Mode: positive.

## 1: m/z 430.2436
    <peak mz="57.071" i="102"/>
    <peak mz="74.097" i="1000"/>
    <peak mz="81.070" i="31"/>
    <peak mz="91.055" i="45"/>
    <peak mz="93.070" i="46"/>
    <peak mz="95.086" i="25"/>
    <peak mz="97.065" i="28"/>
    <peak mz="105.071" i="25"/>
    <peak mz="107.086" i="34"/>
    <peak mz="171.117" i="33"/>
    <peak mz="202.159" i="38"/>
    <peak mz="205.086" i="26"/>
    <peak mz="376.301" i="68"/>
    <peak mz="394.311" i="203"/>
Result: Ranked ion formulas (unconfirmed): C21H36NO8+, score 0.53. If C21H36NO8+: main product ions: 93.070 C7H9+, 91.055 C7H7+, 57.071 C4H9+. Elutes at 6.3 min.

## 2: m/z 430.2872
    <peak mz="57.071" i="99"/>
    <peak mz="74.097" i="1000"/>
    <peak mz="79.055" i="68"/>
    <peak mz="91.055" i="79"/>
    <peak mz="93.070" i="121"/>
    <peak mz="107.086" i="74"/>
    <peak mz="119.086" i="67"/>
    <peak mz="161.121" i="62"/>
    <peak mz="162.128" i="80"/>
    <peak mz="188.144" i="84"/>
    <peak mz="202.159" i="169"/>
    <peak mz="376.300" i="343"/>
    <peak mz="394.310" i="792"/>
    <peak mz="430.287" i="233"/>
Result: Fragments with one fitting formula: 162.128 C11H16N+, 119.086 C9H11+, 107.086 C8H11+, 93.070 C7H9+, 91.055 C7H7+, 79.055 C6H7+, 74.097 C4H12N+. Ranked ion formulas (unconfirmed): C27H41ClNO+, score 0.24. Elutes at 6.3 min.

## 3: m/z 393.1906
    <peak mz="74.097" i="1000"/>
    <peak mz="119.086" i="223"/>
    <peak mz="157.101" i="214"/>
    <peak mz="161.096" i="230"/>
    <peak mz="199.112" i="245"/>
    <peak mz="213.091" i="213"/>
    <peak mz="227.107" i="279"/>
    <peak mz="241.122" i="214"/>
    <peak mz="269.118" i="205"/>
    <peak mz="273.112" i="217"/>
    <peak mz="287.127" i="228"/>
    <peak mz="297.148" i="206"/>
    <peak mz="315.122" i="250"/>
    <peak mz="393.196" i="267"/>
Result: Best ion formula, uncertain: C21H29O7+. Elutes at 6.3 min.
Ranked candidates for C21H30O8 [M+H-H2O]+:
- 1-Acetyltagitinin A, C=C1C(=O)OC2CC(C)C3(O)CC(OC(C)=O)C(C)(CC(OC(=O)C(C)C)C12)O3: 15%
- other: 85%
Peak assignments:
- 119.086 = C9H11+
- 157.101 = C12H13+
- 161.096 = C11H13O+
- 199.112 = C14H15O+
- 213.091 = C14H13O2+
- 227.107 = C15H15O2+
- 273.112 = C16H17O4+
- 393.196 = C21H29O7+ precursor

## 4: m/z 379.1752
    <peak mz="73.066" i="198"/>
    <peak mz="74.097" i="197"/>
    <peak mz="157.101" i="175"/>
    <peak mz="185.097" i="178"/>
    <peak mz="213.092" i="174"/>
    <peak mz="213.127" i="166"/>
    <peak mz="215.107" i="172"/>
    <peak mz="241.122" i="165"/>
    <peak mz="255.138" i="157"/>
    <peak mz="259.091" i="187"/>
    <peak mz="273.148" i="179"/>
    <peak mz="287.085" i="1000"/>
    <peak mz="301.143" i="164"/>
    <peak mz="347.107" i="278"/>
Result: Ion C20H27O7+, likely [M+H]+ of C20H26O7; structure open. This scan alone may not settle the call. Elutes at 6.5 min.
Peak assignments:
- 73.066 = C4H9O+
- 157.101 = C12H13+
- 185.097 = C13H13O+
- 213.092 = C14H13O2+
- 213.127 = C15H17O+
- 215.107 = C14H15O2+
- 255.138 = C17H19O2+
- 273.148 = C17H21O3+
- 301.143 = C18H21O4+

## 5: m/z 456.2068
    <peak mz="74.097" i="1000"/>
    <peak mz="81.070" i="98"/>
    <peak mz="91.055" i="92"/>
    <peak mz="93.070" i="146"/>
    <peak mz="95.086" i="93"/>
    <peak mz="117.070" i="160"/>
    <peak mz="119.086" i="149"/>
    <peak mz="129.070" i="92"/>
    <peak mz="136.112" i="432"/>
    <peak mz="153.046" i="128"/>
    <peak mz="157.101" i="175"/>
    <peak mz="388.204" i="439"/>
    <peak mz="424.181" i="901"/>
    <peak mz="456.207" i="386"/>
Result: Best ion formula, uncertain: C24H36Cl2NO3+. Elutes at 6.7 min.
Peak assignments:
- 74.097 = C4H12N+
- 81.070 = C6H9+
- 91.055 = C7H7+
- 93.070 = C7H9+
- 95.086 = C7H11+
- 117.070 = C9H9+
- 119.086 = C9H11+
- 129.070 = C10H9+
- 136.112 = C9H14N+
- 153.046 = C9H10Cl+
- 157.101 = C12H13+
- 388.204 = C23H31ClNO2+
- 424.181 = C23H32Cl2NO2+
- 456.207 = C24H36Cl2NO3+ precursor

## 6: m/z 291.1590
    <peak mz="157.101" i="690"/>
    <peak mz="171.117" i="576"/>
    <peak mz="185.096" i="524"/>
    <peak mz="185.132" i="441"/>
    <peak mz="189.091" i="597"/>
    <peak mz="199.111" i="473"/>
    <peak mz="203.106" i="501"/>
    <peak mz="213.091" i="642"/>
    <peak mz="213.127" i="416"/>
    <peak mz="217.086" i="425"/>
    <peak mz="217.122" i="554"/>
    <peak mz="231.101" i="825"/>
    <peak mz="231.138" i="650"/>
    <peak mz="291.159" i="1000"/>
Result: Ion formula C17H23O4+; adduct and structure open. Elutes at 6.7 min.
Peak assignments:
- 157.101 = C12H13+
- 171.117 = C13H15+
- 185.096 = C13H13O+
- 185.132 = C14H17+
- 189.091 = C12H13O2+
- 203.106 = C13H15O2+
- 213.091 = C14H13O2+
- 213.127 = C15H17O+
- 217.086 = C13H13O3+
- 217.122 = C14H17O2+
- 231.138 = C15H19O2+
- 291.159 = C17H23O4+ precursor

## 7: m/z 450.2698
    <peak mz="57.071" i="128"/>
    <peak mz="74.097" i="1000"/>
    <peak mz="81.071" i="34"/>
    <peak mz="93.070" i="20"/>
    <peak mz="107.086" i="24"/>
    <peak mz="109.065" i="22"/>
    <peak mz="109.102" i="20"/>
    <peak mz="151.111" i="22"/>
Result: Best ion formula, uncertain: C21H40NO9+. This spectrum alone may not be enough to confirm it. Elutes at 6.8 min.
Peak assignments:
- 57.071 = C4H9+

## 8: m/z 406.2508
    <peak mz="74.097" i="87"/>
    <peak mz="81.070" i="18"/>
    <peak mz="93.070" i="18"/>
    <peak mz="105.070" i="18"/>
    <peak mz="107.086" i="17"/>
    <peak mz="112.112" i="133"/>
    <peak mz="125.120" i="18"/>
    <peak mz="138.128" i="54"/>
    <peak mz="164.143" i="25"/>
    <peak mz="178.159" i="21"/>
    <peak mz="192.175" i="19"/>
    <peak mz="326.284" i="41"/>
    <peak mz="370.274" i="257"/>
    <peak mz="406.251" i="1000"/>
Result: Mass differences fit HCl to 370.274, HPO3 to 326.284. Fragments with one fitting formula: 164.143 C11H18N+, 138.128 C9H16N+, 112.112 C7H14N+, 107.086 C8H11+, 105.070 C8H9+, 93.070 C7H9+, 81.070 C6H9+, 74.097 C4H12N+. Ranked ion formulas (unconfirmed): C24H37ClNO2+, score 0.27. Elutes at 6.8 min.

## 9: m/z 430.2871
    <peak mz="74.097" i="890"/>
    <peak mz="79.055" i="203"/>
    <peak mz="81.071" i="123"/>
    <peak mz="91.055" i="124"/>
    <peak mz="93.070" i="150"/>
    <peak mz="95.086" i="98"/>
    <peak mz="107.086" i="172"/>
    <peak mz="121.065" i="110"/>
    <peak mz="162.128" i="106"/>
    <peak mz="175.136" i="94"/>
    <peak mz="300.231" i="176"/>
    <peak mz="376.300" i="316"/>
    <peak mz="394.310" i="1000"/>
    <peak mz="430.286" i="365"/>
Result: Mass differences fit HCl to 394.310. Fragments with one fitting formula: 162.128 C11H16N+, 121.065 C8H9O+, 107.086 C8H11+, 95.086 C7H11+, 93.070 C7H9+, 91.055 C7H7+, 81.071 C6H9+, 79.055 C6H7+, 74.097 C4H12N+. Ranked ion formulas (unconfirmed): C27H41ClNO+, score 0.26. Elutes at 6.8 min.

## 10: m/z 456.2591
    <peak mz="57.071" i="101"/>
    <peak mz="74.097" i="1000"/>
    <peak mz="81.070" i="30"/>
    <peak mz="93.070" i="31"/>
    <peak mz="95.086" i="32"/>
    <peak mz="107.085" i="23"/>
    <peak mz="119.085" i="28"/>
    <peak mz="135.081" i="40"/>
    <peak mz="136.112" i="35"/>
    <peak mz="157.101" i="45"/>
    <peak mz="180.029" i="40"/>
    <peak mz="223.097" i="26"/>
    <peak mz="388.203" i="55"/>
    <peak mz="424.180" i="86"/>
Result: Ranked ion formulas (unconfirmed): C23H38NO8+, score 0.50. If C23H38NO8+: fragment formulas: 157.101 C12H13+, 57.071 C4H9+. Elutes at 6.9 min.

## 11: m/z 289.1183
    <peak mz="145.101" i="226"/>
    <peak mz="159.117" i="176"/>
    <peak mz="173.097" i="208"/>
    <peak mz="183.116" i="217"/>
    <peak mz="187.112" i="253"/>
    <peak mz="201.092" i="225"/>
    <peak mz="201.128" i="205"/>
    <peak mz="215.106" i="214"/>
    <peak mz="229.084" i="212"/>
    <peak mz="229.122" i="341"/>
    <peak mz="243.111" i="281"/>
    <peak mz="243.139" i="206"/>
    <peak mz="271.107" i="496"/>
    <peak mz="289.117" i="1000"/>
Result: Fragments with one fitting formula: 159.117 C12H15+, 145.101 C11H13+. Elutes at 7.0 min.

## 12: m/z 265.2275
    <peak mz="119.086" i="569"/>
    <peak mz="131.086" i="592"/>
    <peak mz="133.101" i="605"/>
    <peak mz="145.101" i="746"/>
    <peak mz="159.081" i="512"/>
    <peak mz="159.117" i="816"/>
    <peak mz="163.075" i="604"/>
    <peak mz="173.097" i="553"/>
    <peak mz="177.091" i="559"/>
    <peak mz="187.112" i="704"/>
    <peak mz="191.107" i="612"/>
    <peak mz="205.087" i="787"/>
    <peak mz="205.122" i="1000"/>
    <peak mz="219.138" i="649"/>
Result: Best ion formula, uncertain: C16H29N2O+. This spectrum alone may not be enough to confirm it. Elutes at 7.0 min.

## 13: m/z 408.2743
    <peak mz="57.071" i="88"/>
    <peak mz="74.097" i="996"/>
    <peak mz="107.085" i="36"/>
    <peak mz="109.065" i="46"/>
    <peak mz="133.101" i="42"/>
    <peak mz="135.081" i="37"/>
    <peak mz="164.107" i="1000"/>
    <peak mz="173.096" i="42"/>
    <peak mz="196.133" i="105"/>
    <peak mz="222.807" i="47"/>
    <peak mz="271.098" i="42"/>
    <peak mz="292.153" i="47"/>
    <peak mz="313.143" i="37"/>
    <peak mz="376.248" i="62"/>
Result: Best ion formula, uncertain: C23H38NO5+. Elutes at 7.1 min.
Peak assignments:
- 57.071 = C4H9+
- 74.097 = C4H12N+
- 109.065 = C7H9O+
- 133.101 = C10H13+
- 164.107 = C10H14NO+
- 173.096 = C12H13O+
- 196.133 = C11H18NO2+
- 376.248 = C22H34NO4+

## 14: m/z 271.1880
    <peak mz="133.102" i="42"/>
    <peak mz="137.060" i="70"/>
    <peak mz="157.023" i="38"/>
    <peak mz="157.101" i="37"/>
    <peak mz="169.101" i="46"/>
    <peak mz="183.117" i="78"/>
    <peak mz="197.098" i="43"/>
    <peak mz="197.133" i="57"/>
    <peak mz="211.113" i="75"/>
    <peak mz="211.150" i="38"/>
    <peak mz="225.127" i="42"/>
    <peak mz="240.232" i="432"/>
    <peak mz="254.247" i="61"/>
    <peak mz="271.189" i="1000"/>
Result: Ion formula C13H28NaO4+; adduct and structure open. Another ion of the same compound would help confirm this. Elutes at 7.2 min.

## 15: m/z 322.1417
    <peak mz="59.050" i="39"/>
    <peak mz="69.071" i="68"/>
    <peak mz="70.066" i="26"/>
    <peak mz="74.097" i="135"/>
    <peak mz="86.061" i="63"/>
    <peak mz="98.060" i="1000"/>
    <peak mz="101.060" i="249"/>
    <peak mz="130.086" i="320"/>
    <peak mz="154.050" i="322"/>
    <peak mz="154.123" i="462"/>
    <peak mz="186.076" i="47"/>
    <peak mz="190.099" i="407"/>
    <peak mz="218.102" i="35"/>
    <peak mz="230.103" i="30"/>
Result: Mass differences fit C5H8O4 to 190.099. Fragments with one fitting formula: 154.123 C9H16NO+, 154.050 C7H8NO3+, 130.086 C6H12NO2+, 101.060 C5H9O2+, 98.060 C5H8NO+, 86.061 C4H8NO+, 74.097 C4H12N+, 69.071 C5H9+. Ranked ion formulas (unconfirmed): C13H25NO6P+, score 0.10. Elutes at 7.2 min.

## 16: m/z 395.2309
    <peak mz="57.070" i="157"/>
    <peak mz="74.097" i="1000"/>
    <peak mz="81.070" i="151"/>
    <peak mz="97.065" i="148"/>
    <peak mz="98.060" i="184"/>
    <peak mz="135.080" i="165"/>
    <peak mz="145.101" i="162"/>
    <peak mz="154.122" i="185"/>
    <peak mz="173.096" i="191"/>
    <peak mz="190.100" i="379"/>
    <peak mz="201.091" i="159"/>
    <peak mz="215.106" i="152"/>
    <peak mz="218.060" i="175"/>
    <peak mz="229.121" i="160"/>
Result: Fragments with one fitting formula: 135.080 C9H11O+, 98.060 C5H8NO+, 97.065 C6H9O+, 81.070 C6H9+, 74.097 C4H12N+, 57.070 C4H9+. Elutes at 7.2 min.

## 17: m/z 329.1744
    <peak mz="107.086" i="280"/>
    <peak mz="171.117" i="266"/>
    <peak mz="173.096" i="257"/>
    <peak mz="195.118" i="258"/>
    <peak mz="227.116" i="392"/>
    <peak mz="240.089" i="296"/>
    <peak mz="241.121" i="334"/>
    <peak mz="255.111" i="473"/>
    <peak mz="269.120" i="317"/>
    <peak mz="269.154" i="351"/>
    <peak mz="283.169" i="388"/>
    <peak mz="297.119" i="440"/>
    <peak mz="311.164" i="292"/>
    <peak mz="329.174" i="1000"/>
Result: Ion formula C20H25O4+; adduct and structure open. Elutes at 7.3 min.
Peak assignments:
- 107.086 = C8H11+
- 171.117 = C13H15+
- 173.096 = C12H13O+
- 195.118 = C15H15+
- 269.154 = C18H21O2+
- 283.169 = C19H23O2+
- 329.174 = C20H25O4+ precursor

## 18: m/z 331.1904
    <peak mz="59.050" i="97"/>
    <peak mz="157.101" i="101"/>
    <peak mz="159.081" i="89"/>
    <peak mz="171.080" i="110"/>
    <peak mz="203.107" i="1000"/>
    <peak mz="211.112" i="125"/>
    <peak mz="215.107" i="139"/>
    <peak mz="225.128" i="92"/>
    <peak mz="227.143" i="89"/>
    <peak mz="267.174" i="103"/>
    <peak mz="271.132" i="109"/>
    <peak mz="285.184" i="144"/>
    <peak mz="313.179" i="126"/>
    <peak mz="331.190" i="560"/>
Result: [M+H]+ of C20H26O4; a weak lead is 15-Hydroxy-7-oxodehydroabietic acid, CC(C)(O)c1ccc2c(c1)C(=O)CC1C(C)(C(=O)O)CCCC21C or something close to it. Elutes at 7.4 min.
Ranked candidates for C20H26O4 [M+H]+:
- 15-Hydroxy-7-oxodehydroabietic acid, CC(C)(O)c1ccc2c(c1)C(=O)CC1C(C)(C(=O)O)CCCC21C: 50%
- C=C1C(=O)C23CCC4C(C)(C(=O)O)CCCC4(C)C2=CCC1(O)C3: 4%
- CC(C)C1=CC(=O)C2=C(CCC3C(C)(C(=O)O)CCCC23C)C1=O: 3%
- other: 43%
Peak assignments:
- 59.050 = C3H7O+
- 157.101 = C12H13+
- 159.081 = C11H11O+
- 171.080 = C12H11O+
- 203.107 = C13H15O2+
- 211.112 = C15H15O+
- 215.107 = C14H15O2+
- 225.128 = C16H17O+
- 227.143 = C16H19O+
- 331.190 = C20H27O4+ precursor

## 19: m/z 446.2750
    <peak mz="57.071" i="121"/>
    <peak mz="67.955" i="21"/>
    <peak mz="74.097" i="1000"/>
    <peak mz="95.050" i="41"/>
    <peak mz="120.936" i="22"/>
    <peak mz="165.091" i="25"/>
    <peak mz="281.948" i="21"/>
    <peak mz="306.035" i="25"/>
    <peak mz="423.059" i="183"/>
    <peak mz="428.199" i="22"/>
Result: Best ion formula, uncertain: C22H40NO8+. Another ion of the same compound would help confirm this. Elutes at 7.6 min.
Peak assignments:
- 57.071 = C4H9+
- 74.097 = C4H12N+
- 95.050 = C6H7O+

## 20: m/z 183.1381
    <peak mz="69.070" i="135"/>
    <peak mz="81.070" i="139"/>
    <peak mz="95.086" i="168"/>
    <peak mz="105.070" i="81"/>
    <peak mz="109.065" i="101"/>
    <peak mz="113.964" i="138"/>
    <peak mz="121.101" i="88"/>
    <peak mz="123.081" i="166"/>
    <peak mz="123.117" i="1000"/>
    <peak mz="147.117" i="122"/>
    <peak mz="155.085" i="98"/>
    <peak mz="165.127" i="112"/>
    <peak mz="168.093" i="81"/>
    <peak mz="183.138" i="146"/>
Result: Ion C11H19O2+, likely [M+H]+ of C11H18O2; structure open. Elutes at 7.7 min.
Ranked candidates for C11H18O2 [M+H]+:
- CC1(C)CCCC2(C)OC(=O)CC12: 9%
- 6-(3-hexenyl)tetrahydro-2H-pyran-2-one, CCC=CCCC1CCCC(=O)O1: 7%
- other: 84%
Peak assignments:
- 69.070 = C5H9+
- 81.070 = C6H9+
- 95.086 = C7H11+
- 105.070 = C8H9+
- 109.065 = C7H9O+
- 121.101 = C9H13+
- 123.081 = C8H11O+
- 123.117 = C9H15+
- 147.117 = C11H15+
- 165.127 = C11H17O+
- 183.138 = C11H19O2+ precursor

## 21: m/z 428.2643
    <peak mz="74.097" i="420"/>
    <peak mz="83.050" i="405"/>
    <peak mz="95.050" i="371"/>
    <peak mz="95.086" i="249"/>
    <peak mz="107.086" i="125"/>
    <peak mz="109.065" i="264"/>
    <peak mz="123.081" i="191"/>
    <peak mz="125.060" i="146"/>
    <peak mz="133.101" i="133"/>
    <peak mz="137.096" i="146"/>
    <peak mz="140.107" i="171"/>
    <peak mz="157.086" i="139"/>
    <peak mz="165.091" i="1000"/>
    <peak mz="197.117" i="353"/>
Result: Ion C22H38NO7+, likely [M+H]+ of C22H37NO7; structure open. Elutes at 7.8 min.
Peak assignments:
- 74.097 = C4H12N+
- 83.050 = C5H7O+
- 95.050 = C6H7O+
- 95.086 = C7H11+
- 107.086 = C8H11+
- 109.065 = C7H9O+
- 123.081 = C8H11O+
- 125.060 = C7H9O2+
- 133.101 = C10H13+
- 137.096 = C9H13O+
- 140.107 = C8H14NO+
- 157.086 = C8H13O3+
- 165.091 = C10H13O2+
- 197.117 = C11H17O3+

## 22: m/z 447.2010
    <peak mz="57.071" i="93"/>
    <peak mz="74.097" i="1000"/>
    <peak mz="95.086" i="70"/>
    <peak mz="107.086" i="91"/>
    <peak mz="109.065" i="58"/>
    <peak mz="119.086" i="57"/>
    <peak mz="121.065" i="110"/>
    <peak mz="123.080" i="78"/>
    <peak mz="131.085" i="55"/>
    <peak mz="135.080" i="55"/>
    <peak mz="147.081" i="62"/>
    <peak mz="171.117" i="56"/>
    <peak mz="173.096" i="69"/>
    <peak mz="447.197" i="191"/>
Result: Best ion formula, uncertain: C24H31O8+. Some main peaks are unassigned, so the spectrum may be mixed. Elutes at 7.9 min.

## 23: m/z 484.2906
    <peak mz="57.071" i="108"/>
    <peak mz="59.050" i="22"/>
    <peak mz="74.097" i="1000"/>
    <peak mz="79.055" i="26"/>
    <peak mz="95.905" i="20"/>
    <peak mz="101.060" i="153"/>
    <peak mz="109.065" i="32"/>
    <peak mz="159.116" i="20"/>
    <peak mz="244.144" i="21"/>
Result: Best ion formula, uncertain: C25H42NO8+. Another ion of the same compound would help confirm this. Elutes at 8.0 min.
Peak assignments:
- 57.071 = C4H9+
- 74.097 = C4H12N+
- 101.060 = C5H9O2+

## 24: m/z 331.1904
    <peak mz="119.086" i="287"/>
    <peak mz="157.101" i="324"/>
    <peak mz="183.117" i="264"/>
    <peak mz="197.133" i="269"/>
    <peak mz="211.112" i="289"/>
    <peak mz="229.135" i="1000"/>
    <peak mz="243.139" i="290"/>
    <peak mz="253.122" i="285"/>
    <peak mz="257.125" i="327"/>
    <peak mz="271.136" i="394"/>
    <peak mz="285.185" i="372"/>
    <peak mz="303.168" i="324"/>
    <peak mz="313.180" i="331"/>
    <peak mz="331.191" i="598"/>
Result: Ion formula C20H27O4+; adduct and structure open. Elutes at 8.0 min.
Peak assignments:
- 119.086 = C9H11+
- 157.101 = C12H13+
- 183.117 = C14H15+
- 197.133 = C15H17+
- 211.112 = C15H15O+
- 243.139 = C16H19O2+
- 253.122 = C17H17O2+
- 285.185 = C19H25O2+
- 313.180 = C20H25O3+
- 331.191 = C20H27O4+ precursor

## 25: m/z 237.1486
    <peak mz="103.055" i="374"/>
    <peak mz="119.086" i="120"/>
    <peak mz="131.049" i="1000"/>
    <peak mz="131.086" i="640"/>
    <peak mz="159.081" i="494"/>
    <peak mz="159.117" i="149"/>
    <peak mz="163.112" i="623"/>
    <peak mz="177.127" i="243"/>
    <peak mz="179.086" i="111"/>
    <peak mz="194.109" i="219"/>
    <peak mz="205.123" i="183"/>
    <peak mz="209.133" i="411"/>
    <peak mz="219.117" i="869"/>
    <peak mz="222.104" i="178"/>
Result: Ion formula C14H21O3+; adduct and structure open. Elutes at 8.1 min.

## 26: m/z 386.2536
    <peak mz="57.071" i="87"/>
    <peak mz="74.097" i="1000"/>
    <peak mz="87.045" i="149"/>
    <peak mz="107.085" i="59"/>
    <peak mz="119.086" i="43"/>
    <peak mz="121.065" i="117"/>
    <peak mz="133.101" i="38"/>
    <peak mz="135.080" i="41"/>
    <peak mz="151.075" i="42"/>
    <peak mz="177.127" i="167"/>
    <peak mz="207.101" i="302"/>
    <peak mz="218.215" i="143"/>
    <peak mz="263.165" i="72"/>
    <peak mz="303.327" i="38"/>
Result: Best ion formula, uncertain: C20H36NO6+. Another ion of the same compound would help confirm this. Elutes at 8.2 min.
Peak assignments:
- 57.071 = C4H9+
- 74.097 = C4H12N+
- 87.045 = C4H7O2+
- 107.085 = C8H11+
- 119.086 = C9H11+
- 121.065 = C8H9O+
- 135.080 = C9H11O+
- 151.075 = C9H11O2+
- 177.127 = C12H17O+
- 207.101 = C12H15O3+

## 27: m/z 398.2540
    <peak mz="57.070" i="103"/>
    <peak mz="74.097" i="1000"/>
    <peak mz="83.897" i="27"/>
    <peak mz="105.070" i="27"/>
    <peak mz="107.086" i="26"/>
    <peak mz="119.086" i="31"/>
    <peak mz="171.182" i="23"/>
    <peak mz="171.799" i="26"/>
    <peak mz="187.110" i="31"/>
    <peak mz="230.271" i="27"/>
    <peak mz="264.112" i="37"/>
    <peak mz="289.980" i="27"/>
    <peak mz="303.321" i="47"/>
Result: Best ion formula, uncertain: C21H36NO6+. This scan alone may not settle the call. Elutes at 8.2 min.
Peak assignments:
- 57.070 = C4H9+
- 74.097 = C4H12N+

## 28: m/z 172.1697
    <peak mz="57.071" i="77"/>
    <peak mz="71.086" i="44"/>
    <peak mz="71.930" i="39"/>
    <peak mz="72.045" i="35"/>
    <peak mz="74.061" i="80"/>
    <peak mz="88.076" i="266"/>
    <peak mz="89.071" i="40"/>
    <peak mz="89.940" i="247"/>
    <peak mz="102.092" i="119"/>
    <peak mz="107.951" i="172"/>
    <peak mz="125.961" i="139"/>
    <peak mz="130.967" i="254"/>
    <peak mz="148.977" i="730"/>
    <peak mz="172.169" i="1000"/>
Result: Best ion formula, uncertain: C10H22NO+. Some main peaks are unassigned, so the spectrum may be mixed. Elutes at 8.3 min.

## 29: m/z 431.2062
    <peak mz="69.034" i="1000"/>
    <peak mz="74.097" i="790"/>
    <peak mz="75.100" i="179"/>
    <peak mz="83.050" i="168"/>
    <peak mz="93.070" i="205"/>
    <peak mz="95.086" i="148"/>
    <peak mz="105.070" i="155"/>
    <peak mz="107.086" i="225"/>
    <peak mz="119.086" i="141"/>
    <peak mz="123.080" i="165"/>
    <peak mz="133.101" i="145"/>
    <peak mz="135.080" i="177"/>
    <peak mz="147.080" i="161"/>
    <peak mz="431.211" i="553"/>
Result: Fragments with one fitting formula: 147.080 C10H11O+, 135.080 C9H11O+, 133.101 C10H13+, 123.080 C8H11O+, 119.086 C9H11+, 107.086 C8H11+, 105.070 C8H9+, 95.086 C7H11+, 93.070 C7H9+, 83.050 C5H7O+, 74.097 C4H12N+, 69.034 C4H5O+. Elutes at 8.4 min.

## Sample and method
Source given for the study: environmental samples
Acquired on: Q Exactive HF
Preparation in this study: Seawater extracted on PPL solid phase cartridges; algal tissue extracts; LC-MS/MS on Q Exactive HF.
Run details: material: seawater dissolved organic matter; extract: PPL solid phase extraction; setting: kelp forest site 1; water position: Benthos
Data set: Non-targeted Metabolomics from Kelp Forest Dissolved Organic Matter
